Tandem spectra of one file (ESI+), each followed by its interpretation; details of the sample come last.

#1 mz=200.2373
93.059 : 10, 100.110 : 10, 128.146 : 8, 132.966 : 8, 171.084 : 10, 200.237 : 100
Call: Best ion formula, uncertain: C13H30N+. It comes off at 566 s.

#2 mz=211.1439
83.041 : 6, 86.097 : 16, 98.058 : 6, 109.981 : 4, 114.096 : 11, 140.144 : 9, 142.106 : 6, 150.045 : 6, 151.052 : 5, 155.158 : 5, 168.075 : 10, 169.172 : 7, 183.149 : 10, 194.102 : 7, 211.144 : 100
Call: Best ion formula, uncertain: C11H19N2O2+. It comes off at 503 s.

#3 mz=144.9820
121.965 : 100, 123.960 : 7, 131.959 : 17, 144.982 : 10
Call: Likely inorganic or metal-containing ion. It comes off at 561 s.

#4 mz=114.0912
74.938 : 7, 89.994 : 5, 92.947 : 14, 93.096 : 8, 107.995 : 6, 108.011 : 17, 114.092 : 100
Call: Best ion formula, uncertain: C6H12NO+. It comes off at 525 s.

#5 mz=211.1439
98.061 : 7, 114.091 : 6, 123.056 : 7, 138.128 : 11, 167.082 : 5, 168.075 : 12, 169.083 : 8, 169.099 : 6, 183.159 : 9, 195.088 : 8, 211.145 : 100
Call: Ion formula C11H19N2O2+; adduct and structure open. This scan alone may not settle the call. It comes off at 535 s.

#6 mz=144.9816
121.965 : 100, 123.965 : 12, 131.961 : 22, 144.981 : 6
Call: Likely inorganic or metal-containing ion. It comes off at 560 s.

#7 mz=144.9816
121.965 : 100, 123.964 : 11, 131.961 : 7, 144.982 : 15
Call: Likely inorganic or metal-containing ion. It comes off at 595 s.

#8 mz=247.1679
81.048 : 9, 124.087 : 100 <C6H10N3+ (loss of C6H9N3)>, 148.090 : 8, 160.963 : 9, 162.050 : 10, 164.151 : 10, 166.984 : 10, 175.972 : 8, 176.995 : 12, 184.960 : 9, 190.995 : 15, 223.009 : 13, 235.886 : 5
Call: Ion formula C12H19N6+; adduct and structure open. This scan alone may not settle the call. It comes off at 508 s.

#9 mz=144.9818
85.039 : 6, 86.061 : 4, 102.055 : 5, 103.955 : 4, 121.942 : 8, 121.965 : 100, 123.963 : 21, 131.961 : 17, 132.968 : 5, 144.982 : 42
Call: Likely inorganic or metal-containing ion. It comes off at 528 s.

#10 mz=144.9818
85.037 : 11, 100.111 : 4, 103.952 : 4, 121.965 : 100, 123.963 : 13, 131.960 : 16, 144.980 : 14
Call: Likely inorganic or metal-containing ion. It comes off at 529 s.

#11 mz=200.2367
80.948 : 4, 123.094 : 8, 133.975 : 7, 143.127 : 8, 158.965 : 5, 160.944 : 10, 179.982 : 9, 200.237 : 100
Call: Best ion formula, uncertain: C13H30N+. This scan alone may not settle the call. It comes off at 567 s.

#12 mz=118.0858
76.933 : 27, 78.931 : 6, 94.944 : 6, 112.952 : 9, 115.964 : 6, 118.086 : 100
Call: Likely inorganic or metal-containing ion. It comes off at 516 s.

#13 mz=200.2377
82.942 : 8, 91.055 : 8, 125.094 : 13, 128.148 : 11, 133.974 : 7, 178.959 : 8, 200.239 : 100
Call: Best ion formula, uncertain: C13H30N+. This scan alone may not settle the call. It comes off at 564 s.

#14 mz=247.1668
98.060 : 11, 107.968 : 9, 108.057 : 9, 117.960 : 8, 124.086 : 100 <C6H10N3+ (loss of C6H9N3)>, 148.961 : 8, 149.084 : 7, 150.947 : 12, 168.177 : 10, 188.114 : 9, 189.120 : 13, 199.985 : 7, 204.148 : 5, 205.080 : 10, 206.087 : 6, 215.073 : 11, 230.136 : 12, 231.022 : 7
Call: Ion formula C12H19N6+; adduct and structure open. This scan alone may not settle the call. It comes off at 527 s.

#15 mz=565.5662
190.901 : 5, 193.120 : 4 <C12H17O2+>, 281.292 : 18 <C18H37N2+>, 282.230 : 5, 282.278 : 100 <C18H36NO+>, 283.290 : 11, 299.305 : 34 <C18H39N2O+>, 300.310 : 5, 309.325 : 15 <C20H41N2+>, 310.309 : 96 <C20H40NO+>, 311.314 : 13, 327.335 : 32 <C20H43N2O+>, 328.328 : 6, 565.567 : 56 <C36H73N2O2+ (precursor)>
Call: Likely N-[2-(hexadecanoylamino)ethyl]octadecanamide, CCCCCCCCCCCCCCCCCC(=O)NCCNC(=O)CCCCCCCCCCCCCCC or a close isomer (C36H72N2O2, [M+H]+). It comes off at 575 s.
Structure candidates for C36H72N2O2 [M+H]+, most likely first: N-[2-(hexadecanoylamino)ethyl]octadecanamide, CCCCCCCCCCCCCCCCCC(=O)NCCNC(=O)CCCCCCCCCCCCCCC (71%); something else (29%)

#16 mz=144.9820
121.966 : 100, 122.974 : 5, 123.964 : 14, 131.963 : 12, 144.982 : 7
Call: Likely inorganic or metal-containing ion. It comes off at 530 s.

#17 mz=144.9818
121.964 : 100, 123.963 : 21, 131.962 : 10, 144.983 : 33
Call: Likely inorganic or metal-containing ion. It comes off at 563 s.

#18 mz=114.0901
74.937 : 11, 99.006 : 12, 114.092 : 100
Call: Ion formula C6H12NO+; adduct and structure open. This scan alone may not settle the call. It comes off at 540 s.

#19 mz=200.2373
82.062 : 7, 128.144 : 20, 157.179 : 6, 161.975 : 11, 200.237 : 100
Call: Ion formula C13H30N+; adduct and structure open. It comes off at 558 s.

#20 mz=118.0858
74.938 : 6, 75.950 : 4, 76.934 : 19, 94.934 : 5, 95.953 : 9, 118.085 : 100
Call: Best ion formula, uncertain: C5H12NO2+. It comes off at 517 s.

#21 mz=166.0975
84.045 : 8 <C4H6NO+ (loss of C4H6N2)>, 97.079 : 18, 107.050 : 12 <C7H7O+ (loss of CH5N3)>, 120.080 : 18, 124.086 : 100 <C6H10N3+ (loss of C2H2O)>, 133.976 : 9, 139.078 : 13, 148.088 : 12 <C8H10N3+ (loss of H2O)>, 150.072 : 11, 150.164 : 5, 151.108 : 8, 166.097 : 77 <C8H12N3O+ (precursor)>
Call: Likely formula C8H11N3O ([M+H]+, ion C8H12N3O+). This scan alone may not settle the call. It comes off at 511 s.
Structure candidates for C8H11N3O [M+H]+, most likely first: N-(2,5-dimethylpyrimidin-4-yl)acetamide, CC(=O)Nc1nc(C)ncc1C (in silico) (7%); CC(=O)Nc1cnc(C)nc1C (in silico) (3%); CC(=O)Nc1nc(C)cnc1C (in silico) (3%); something else (87%)

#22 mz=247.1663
116.069 : 11, 124.086 : 100 <C6H10N3+ (loss of C6H9N3)>, 126.111 : 7, 136.974 : 17, 148.086 : 20 <C8H10N3+ (loss of C4H9N3)>, 148.955 : 8, 149.069 : 12, 163.963 : 6, 165.117 : 10, 181.975 : 6, 218.133 : 10, 238.927 : 11
Call: Best ion formula, uncertain: C12H19N6+. This scan alone may not settle the call. It comes off at 526 s.

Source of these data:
Study organism: Escherichia coli
Acquired on: maXis 4G
Sample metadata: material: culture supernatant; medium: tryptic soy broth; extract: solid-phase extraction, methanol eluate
Study: AMG Bloom Attack
Keywords: bacteria, cultures, bloom
